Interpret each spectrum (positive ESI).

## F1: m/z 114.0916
55.0547 / 11 <C4H7+>
57.0339 / 17 <C3H5O+>
57.0704 / 100 <C4H9+>
69.0703 / 21 <C5H9+>
70.0655 / 55 <C4H8N+>
70.0736 / 10
72.0812 / 16 <C4H10N+>
74.0604 / 10 <C3H8NO+>
80.0579 / 14
87.0635 / 10
97.0651 / 34 <C6H9O+>
97.0844 / 13
98.0600 / 12 <C5H8NO+>
98.0967 / 23
ID: C6H12NO+; most likely C6H11NO as [M+H]+. No structure assigned. Estimated probability 0.80. It comes off at 1.1 min.

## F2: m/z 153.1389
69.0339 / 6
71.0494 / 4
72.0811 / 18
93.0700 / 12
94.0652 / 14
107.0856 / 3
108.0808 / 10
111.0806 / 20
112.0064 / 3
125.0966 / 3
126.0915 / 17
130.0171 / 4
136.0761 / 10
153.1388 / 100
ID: Composition C9H17N2+; not identified further. It comes off at 2.0 min.

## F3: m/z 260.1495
95.0855 / 9 <C7H11+>
97.0649 / 22 <C6H9O+>
99.0805 / 8 <C6H11O+>
101.0599 / 45 <C5H9O2+>
109.0651 / 37 <C7H9O+>
113.0597 / 7 <C6H9O2+>
115.0755 / 7 <C6H11O2+>
120.0811 / 10
121.1018 / 11 <C9H13+>
123.0809 / 22
167.0707 / 9 <C9H11O3+>
167.1071 / 10 <C10H15O2+>
169.0862 / 100 <C9H13O3+>
227.1277 / 11
ID: C12H22NO5+; most likely C12H18O5 as [M+NH4]+. No structure assigned. Estimated probability 0.72. It comes off at 2.6 min.

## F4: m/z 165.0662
94.0653 / 11 <C6H8N+>
108.0446 / 100 <C6H6NO+>
120.0810 / 7
137.0715 / 4 <C7H9N2O+>
146.0603 / 20
165.0656 / 8 <C8H9N2O2+ (precursor)>
ID: C8H9N2O2+; most likely C8H8N2O2 as [M+H]+. No structure assigned. Estimated probability 0.75. It comes off at 0.9 min.

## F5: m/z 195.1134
70.0655 / 100 <C4H8N+>
71.0688 / 36
84.0809 / 13 <C5H10N+>
98.0602 / 58 <C5H8NO+>
110.0603 / 13 <C6H8NO+>
124.1123 / 12 <C8H14N+>
126.0553 / 11 <C6H8NO2+>
138.0557 / 14 <C7H8NO2+>
151.0871 / 13 <C8H11N2O+>
152.1073 / 97 <C9H14NO+>
153.1023 / 14 <C8H13N2O+>
155.0820 / 23 <C7H11N2O2+>
166.0865 / 13 <C9H12NO2+>
179.1186 / 19
ID: Best ion formula, uncertain: C10H15N2O2+. Estimated probability 0.72. It comes off at 0.9 min.

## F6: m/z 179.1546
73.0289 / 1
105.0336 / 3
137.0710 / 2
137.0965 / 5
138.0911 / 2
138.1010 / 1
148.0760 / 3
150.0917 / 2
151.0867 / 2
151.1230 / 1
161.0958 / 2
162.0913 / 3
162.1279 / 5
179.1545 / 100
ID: C11H19N2+; most likely C11H18N2 as [M+H]+. No structure assigned. It comes off at 2.2 min.

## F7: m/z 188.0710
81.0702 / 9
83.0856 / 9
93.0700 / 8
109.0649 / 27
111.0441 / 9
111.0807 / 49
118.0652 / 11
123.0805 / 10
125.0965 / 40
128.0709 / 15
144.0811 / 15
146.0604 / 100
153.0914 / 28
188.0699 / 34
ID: Best ion formula, uncertain: C11H10NO2+. It comes off at 1.0 min.

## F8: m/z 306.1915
95.0857 / 14 <C7H11+>
97.0649 / 52 <C6H9O+>
99.0442 / 19 <C5H7O2+>
101.0597 / 31 <C5H9O2+>
109.0651 / 21 <C7H9O+>
111.0806 / 19 <C7H11O+>
115.0757 / 26 <C6H11O2+>
121.1016 / 26 <C9H13+>
123.0809 / 47
141.0918 / 13 <C8H13O2+>
165.0910 / 18 <C10H13O2+>
169.0859 / 100
183.1023 / 34
193.0862 / 17 <C11H13O3+>
ID: Composition C14H28NO6+; not identified further. This ion alone may not settle the call. Estimated probability 0.94. It comes off at 2.7 min.

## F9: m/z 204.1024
81.0701 / 9 <C6H9+>
91.0540 / 4
99.0808 / 3
109.0650 / 82 <C7H9O+>
111.0443 / 12 <C6H7O2+>
123.0807 / 19
127.0755 / 19 <C7H11O2+>
134.0968 / 10 <C9H12N+>
141.0912 / 16
158.0965 / 6 <C11H12N+>
169.0862 / 60
186.0917 / 100 <C12H12NO+>
187.0960 / 9
204.0993 / 16
ID: C12H14NO2+; most likely C12H13NO2 as [M+H]+. No structure assigned. Estimated probability 0.75. It comes off at 3.0 min.
Structure candidates for C12H13NO2 [M+H]+, most likely first: 25% 3-[(phenylamino)methylidene]pentane-2,4-dione, CC(=O)C(=CNc1ccccc1)C(C)=O; 75% none of these

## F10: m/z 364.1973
59.0497 / 26 <C3H7O+>
85.0286 / 45 <C4H5O2+>
97.0650 / 92 <C6H9O+>
99.0442 / 33 <C5H7O2+>
101.0598 / 100 <C5H9O2+>
103.0392 / 34 <C4H7O3+>
109.0652 / 35 <C7H9O+>
111.0442 / 46 <C6H7O2+>
115.0756 / 71 <C6H11O2+>
120.0814 / 24 <C8H10N+>
123.0807 / 43
125.0598 / 24 <C7H9O2+>
145.0499 / 65 <C6H9O4+>
169.0863 / 44 <C9H13O3+>
ID: Best ion formula, uncertain: C16H30NO8+. This ion alone may not settle the call. Estimated probability 0.88. It comes off at 2.8 min.

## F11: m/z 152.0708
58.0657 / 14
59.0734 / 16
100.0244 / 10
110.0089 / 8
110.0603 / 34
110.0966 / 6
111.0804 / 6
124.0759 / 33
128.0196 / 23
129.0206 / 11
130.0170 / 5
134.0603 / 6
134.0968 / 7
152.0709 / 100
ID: Composition C8H10NO2+; not identified further. It comes off at 1.2 min.

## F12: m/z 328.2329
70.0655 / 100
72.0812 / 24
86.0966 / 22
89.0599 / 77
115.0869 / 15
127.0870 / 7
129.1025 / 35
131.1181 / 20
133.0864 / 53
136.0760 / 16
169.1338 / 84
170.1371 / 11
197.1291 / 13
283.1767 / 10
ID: Fragments with one fitting formula: 169.1338 C9H17N2O+, 131.1181 C6H15N2O+, 129.1025 C6H13N2O+, 127.0870 C6H11N2O+, 115.0869 C5H11N2O+, 89.0599 C4H9O2+, 86.0966 C5H12N+, 72.0812 C4H10N+, 70.0655 C4H8N+. Possible markers: 89.0599 (polyethylene glycol unit), 86.0966 (leucine or isoleucine immonium), 70.0655 (proline immonium). No confident formula. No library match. It comes off at 1.9 min.

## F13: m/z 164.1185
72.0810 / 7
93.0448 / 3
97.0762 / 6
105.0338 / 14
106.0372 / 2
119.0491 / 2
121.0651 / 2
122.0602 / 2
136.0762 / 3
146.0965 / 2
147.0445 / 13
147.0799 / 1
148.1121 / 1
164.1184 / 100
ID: Best ion formula, uncertain: C9H14N3+. This ion alone may not settle the call. It comes off at 1.2 min.

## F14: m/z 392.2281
95.0492 / 60 <C6H7O+>
97.0650 / 87 <C6H9O+>
99.0442 / 36 <C5H7O2+>
101.0598 / 45 <C5H9O2+>
109.0650 / 45 <C7H9O+>
111.0808 / 26 <C7H11O+>
113.0597 / 31 <C6H9O2+>
115.0754 / 24 <C6H11O2+>
123.0808 / 54
125.0597 / 25 <C7H9O2+>
139.0759 / 28 <C8H11O2+>
149.0236 / 100 <C8H5O3+>
153.0913 / 20 <C9H13O2+>
169.0859 / 37 <C9H13O3+>
ID: C18H34NO8+; most likely C18H30O8 as [M+NH4]+. No structure assigned. Estimated probability 0.89. It comes off at 2.9 min.

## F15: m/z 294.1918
59.0496 / 50 <C3H7O+>
70.0656 / 21
73.0651 / 100 <C4H9O+>
97.0650 / 53 <C6H9O+>
101.0600 / 78 <C5H9O2+>
109.0649 / 38 <C7H9O+>
113.0601 / 32 <C6H9O2+>
115.0756 / 56 <C6H11O2+>
123.0806 / 37
131.0705 / 31 <C6H11O3+>
132.0743 / 20
145.0497 / 21 <C6H9O4+>
169.0861 / 23
193.1340 / 29
ID: Best ion formula, uncertain: C13H28NO6+. Estimated probability 0.54. It comes off at 2.6 min.

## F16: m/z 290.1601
59.0497 / 49 <C3H7O+>
95.0856 / 15 <C7H11+>
97.0650 / 51 <C6H9O+>
99.0442 / 14 <C5H7O2+>
101.0599 / 27 <C5H9O2+>
109.0651 / 57 <C7H9O+>
111.0442 / 11 <C6H7O2+>
111.0808 / 14 <C7H11O+>
115.0757 / 28 <C6H11O2+>
123.0807 / 31
127.0757 / 22 <C7H11O2+>
131.0707 / 100 <C6H11O3+>
169.0863 / 92 <C9H13O3+>
170.0893 / 22
ID: C13H24NO6+; most likely C13H20O6 as [M+NH4]+. No structure assigned. Estimated probability 0.85. It comes off at 2.6 min.

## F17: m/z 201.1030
86.0965 / 3
95.0604 / 6 <C5H7N2+>
95.0857 / 6
97.0651 / 4 <C6H9O+>
109.1012 / 4
113.0600 / 3
115.0757 / 4
123.0555 / 76 <C6H7N2O+>
123.0804 / 8
124.0842 / 2
137.0962 / 5
165.0914 / 3
201.1028 / 100 <C12H13N2O+ (precursor)>
ID: C12H13N2O+; most likely C12H12N2O as [M+H]+. No structure assigned. Estimated probability 0.85. It comes off at 3.1 min.

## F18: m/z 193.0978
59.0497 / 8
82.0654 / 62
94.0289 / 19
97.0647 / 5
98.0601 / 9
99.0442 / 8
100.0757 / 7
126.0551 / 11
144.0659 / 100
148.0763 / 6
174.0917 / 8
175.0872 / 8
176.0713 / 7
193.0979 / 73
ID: Best ion formula, uncertain: C10H13N2O2+. It comes off at 2.2 min.

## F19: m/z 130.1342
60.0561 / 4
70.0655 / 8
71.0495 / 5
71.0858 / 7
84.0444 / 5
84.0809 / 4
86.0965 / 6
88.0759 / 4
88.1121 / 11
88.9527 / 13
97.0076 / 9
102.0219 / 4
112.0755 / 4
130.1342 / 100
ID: C6H16N3+; most likely C6H15N3 as [M+H]+. No structure assigned. It comes off at 1.2 min.

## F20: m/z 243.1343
72.0811 / 14 <C4H10N+>
84.0446 / 54 <C4H6NO+>
85.0479 / 27
86.0966 / 100 <C5H12N+>
87.0998 / 50
101.0598 / 17 <C5H9O2+>
109.0650 / 19 <C7H9O+>
123.0808 / 8
132.1023 / 39 <C6H14NO2+>
133.1058 / 37
145.1340 / 22 <C7H17N2O+>
169.0863 / 21 <C9H13O3+>
197.1285 / 7 <C10H17N2O2+>
198.1324 / 39
ID: C11H19N2O4+; most likely C11H18N2O4 as [M+H]+. No structure assigned. Class: Carboxylic acids and derivatives. Estimated probability 0.81. It comes off at 2.3 min.

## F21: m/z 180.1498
70.0655 / 16 <C4H8N+>
94.0653 / 5 <C6H8N+>
108.0446 / 12
111.0919 / 81 <C6H11N2+>
111.9686 / 3
112.0954 / 11
136.0763 / 4
137.0716 / 4
140.0710 / 6
180.1499 / 100 <C10H18N3+ (precursor)>
ID: Composition C10H18N3+; not identified further. This scan alone may not settle the call. Estimated probability 0.97. It comes off at 0.9 min.

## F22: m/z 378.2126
70.0654 / 17
97.0650 / 100 <C6H9O+>
99.0442 / 54 <C5H7O2+>
101.0599 / 22 <C5H9O2+>
109.0652 / 26 <C7H9O+>
111.0441 / 21 <C6H7O2+>
111.0807 / 10 <C7H11O+>
115.0757 / 26 <C6H11O2+>
121.1014 / 11 <C9H13+>
123.0807 / 48
125.0603 / 25 <C7H9O2+>
129.1023 / 13
139.0757 / 14 <C8H11O2+>
169.0863 / 18 <C9H13O3+>
ID: Best ion formula, uncertain: C17H32NO8+. Estimated probability 0.54. It comes off at 3.0 min.

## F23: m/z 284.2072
70.0655 / 42
72.0812 / 11
86.0966 / 22
89.0599 / 100 <C4H9O2+>
115.0868 / 23
129.1028 / 23
133.0863 / 85 <C6H13O3+>
143.1180 / 15
155.0455 / 12
163.0760 / 15
177.1127 / 12
210.0866 / 10
223.1076 / 11
239.1499 / 33 <C10H23O6+>
ID: Best ion formula, uncertain: C12H30NO6+. Class: Organooxygen compounds. Estimated probability 0.81. It comes off at 1.0 min.

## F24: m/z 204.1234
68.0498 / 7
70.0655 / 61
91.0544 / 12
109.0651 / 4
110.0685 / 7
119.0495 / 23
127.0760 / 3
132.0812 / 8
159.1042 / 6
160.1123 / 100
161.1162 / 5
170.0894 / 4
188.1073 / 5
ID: Composition C9H18NO4+; not identified further. This scan alone may not settle the call. Some main peaks are unassigned, so the spectrum may be mixed. It comes off at 1.9 min.

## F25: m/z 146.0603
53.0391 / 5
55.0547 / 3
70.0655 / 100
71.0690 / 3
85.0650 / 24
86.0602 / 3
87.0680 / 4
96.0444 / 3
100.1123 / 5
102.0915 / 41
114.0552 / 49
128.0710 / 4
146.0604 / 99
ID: Composition C9H8NO+; not identified further. This scan alone may not settle the call. It comes off at 1.2 min.

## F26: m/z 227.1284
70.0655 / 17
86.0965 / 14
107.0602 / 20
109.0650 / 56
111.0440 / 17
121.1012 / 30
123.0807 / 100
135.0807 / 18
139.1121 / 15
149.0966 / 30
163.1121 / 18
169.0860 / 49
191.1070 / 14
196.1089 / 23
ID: Precursor loses 2 H2O to 191.1070, CH2O2 + H2O to 163.1121. Fragments with one fitting formula: 163.1121 C11H15O+, 149.0966 C10H13O+, 139.1121 C9H15O+, 135.0807 C9H11O+, 121.1012 C9H13+, 109.0650 C7H9O+, 107.0602 C6H7N2+, 86.0965 C5H12N+, 70.0655 C4H8N+. Possible markers: 70.0655 (proline immonium). No confident formula. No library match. It comes off at 2.1 min.

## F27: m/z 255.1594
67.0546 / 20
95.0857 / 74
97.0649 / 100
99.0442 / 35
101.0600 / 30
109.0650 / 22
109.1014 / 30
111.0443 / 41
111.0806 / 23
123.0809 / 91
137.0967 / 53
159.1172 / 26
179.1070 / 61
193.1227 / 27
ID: Precursor loses C6H10O4 to 109.1014. Fragments with one fitting formula: 137.0967 C9H13O+, 111.0806 C7H11O+, 111.0443 C6H7O2+, 109.1014 C8H13+, 109.0650 C7H9O+, 101.0600 C5H9O2+, 99.0442 C5H7O2+, 97.0649 C6H9O+, 95.0857 C7H11+, 67.0546 C5H7+. No confident formula. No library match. It comes off at 3.2 min.

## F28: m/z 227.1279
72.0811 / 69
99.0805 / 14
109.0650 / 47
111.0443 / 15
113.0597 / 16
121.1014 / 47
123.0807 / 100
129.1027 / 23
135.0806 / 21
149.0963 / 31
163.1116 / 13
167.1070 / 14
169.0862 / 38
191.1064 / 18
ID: Precursor loses 2 H2O to 191.1064, C2H4O2 to 167.1070, CH2O2 + H2O to 163.1116. Fragments with one fitting formula: 149.0963 C10H13O+, 135.0806 C9H11O+, 121.1014 C9H13+, 111.0443 C6H7O2+, 109.0650 C7H9O+, 99.0805 C6H11O+, 72.0811 C4H10N+. No confident formula. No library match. It comes off at 2.9 min.

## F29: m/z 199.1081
70.0655 / 100 <C4H8N+>
72.0812 / 67 <C4H10N+>
84.0812 / 43 <C5H10N+>
86.0966 / 94 <C5H12N+>
101.0710 / 60 <C4H9N2O+>
112.0760 / 55 <C6H10NO+>
127.0867 / 38 <C6H11N2O+>
128.9512 / 44
129.1030 / 40 <C6H13N2O+>
130.9670 / 74
140.0713 / 67 <C7H10NO2+>
148.9774 / 36
154.0867 / 33 <C8H12NO2+>
169.1336 / 34
ID: C9H15N2O3+; most likely C9H14N2O3 as [M+H]+. No structure assigned. Estimated probability 0.82. It comes off at 0.8 min.

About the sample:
Organism: Homo sapiens
MS platform: Q Exactive
Preparation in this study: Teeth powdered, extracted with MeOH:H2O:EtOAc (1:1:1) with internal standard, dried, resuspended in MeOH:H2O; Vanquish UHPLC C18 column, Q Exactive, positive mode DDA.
Treatment: peroxymonosulfate bleaching
Method: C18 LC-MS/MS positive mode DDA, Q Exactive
Material: tooth crown (enamel and dentin)
Title: phase 3 300 human teeth samples
